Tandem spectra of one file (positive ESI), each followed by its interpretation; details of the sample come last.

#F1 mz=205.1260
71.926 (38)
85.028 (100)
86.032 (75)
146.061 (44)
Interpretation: Ion formula C9H18NO4+; adduct and structure open. The selected precursor is its M+1 isotope peak. Observed at 338 s. Collision energy 50.

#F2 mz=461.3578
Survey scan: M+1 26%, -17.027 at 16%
86.097 (100) (C5H12N+)
132.101 (57) (C6H14NO2+)
203.923 (64)
298.992 (58)
Interpretation: Tentative composition C24H49N2O6+. Likely class: Carboxylic acids and derivatives. Confidence 0.89. Observed at 338 s. Collision energy 50.

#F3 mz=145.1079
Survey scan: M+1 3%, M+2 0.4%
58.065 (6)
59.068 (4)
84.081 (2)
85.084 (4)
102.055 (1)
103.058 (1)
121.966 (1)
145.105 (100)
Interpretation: Low-mass fragments fit 84.081 C5H10N+, 58.065 C3H8N+. Often a marker: 84.081 (lysine or pipecolate immonium); isomers are possible. Observed at 337 s. Collision energy 50.

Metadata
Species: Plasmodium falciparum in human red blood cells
MS platform: Thermo Orbitrap Exploris 240
Strain: PfD7-GFP
Time: 8 h
Material: red blood cells
Health: infected
Treatment: vehicle (DMSO)
Sample: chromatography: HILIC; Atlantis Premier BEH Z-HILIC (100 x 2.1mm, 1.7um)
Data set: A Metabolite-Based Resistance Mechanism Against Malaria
